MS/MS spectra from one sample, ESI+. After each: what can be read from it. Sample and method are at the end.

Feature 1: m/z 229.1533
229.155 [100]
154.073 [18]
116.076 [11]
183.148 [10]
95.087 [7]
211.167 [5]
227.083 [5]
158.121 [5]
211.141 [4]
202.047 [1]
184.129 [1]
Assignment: Ion formula probably C11H21N2O3+. A better scan would help confirm this. RT 55 s.
Fragment ions: m/z 95.087 C7H11+ (C4H10N2O3 lost) | m/z 183.148 C10H19N2O+ (CH2O2 lost) | m/z 229.155 C11H21N2O3+ (precursor)

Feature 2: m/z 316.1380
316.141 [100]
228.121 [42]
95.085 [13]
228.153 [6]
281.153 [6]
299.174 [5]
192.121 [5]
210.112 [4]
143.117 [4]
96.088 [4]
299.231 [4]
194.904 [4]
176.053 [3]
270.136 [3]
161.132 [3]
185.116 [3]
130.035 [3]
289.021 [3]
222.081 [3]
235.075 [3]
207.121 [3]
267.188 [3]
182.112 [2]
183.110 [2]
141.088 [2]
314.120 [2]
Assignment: Ion formula probably C14H22NO7+. RT 47 s.
Fragment ions: m/z 95.085 C7H11+ | m/z 161.132 C12H17+ (C2H5NO7 lost) | m/z 185.116 C10H17O3+ (C4H5NO4 lost) | m/z 192.121 C8H18NO4+ (C6H4O3 lost) | m/z 207.121 C9H19O5+ (C5H3NO2 lost) | m/z 210.112 C11H16NO3+ (C3H6O4 lost) | m/z 228.121 C11H18NO4+ (C3H4O3 lost) | m/z 270.136 C13H20NO5+ (CH2O2 lost) | m/z 316.141 C14H22NO7+ (precursor)

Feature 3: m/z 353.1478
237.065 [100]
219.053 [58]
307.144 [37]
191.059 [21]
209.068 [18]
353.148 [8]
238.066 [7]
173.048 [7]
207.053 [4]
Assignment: Ion formula probably C20H21N2O4+. RT 51 s.
Fragment ions: m/z 191.059 C13H7N2+ (C7H14O4 lost) | m/z 237.065 C14H9N2O2+ (C6H12O2 lost) | m/z 307.144 C19H19N2O2+ (CH2O2 lost) | m/z 353.148 C20H21N2O4+ (precursor)

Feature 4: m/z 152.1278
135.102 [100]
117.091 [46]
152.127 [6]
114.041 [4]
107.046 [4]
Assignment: Likely formula C6H14O3 ([M+NH4]+, ion C6H18NO3+). Class: Organooxygen compounds. RT 50 s.
Possible structures for C6H14O3 [M+NH4]+ (probability): 1,1'-oxydi-2-propanol, CC(O)COCC(C)O (17%) | poly(propylene glycol) macromolecule, CC(O)COC(C)CO (12%) | 3-(3-hydroxypropoxy)propan-1-ol, OCCCOCCCO (7%) | something else (64%)
Fragment ions: m/z 117.091 C6H13O2+ (H2O + NH3 lost) | m/z 135.102 C6H15O3+ (NH3 lost) | m/z 152.127 C6H18NO3+ (precursor)

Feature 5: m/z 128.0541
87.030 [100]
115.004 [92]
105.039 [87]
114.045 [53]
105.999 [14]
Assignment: Ion formula probably C6H10NS+. A better scan would help confirm this. Much of the strong signal is not assigned to this ion. RT 55 s.

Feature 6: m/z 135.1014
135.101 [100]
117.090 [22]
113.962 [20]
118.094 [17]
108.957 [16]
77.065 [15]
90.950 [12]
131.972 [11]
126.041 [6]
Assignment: Ion formula C6H15O3+; adduct and structure open. A better scan would help confirm this. RT 52 s.

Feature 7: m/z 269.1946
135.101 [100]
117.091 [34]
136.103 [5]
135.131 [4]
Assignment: Ion formula C12H29O6+; adduct and structure open. A better scan would help confirm this. RT 55 s.
Fragment ions: m/z 117.091 C6H13O2+ (C6H16O4 lost) | m/z 135.101 C6H15O3+ (C6H14O3 lost)

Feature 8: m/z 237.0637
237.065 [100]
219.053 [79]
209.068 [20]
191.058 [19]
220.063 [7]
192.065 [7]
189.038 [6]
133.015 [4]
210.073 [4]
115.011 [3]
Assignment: Likely formula C14H8N2O2 ([M+H]+, ion C14H9N2O2+). A better scan would help confirm this. RT 46 s.
Possible structures for C14H8N2O2 [M+H]+ (probability): O=c1[nH]c2cc3c4c(cccc4c2[nH]c1=O)C=C3 (20%) | O=c1ccc2nc(O)cc3c4ccccc4n1c23 (8%) | O=c1cccc(C#CC#Cc2cccc(=O)[nH]2)[nH]1 (6%) | something else (66%)

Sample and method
Organism: Homo sapiens
MS platform: maXis
Preparation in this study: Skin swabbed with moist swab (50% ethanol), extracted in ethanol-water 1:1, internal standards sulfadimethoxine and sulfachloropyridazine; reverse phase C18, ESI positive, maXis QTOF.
Clinical group: healthy
Extract: ethanol-water 1:1
Method: C18 reverse phase, ESI positive, maXis
Material: facial skin swab
Study: Shiseido skin samples
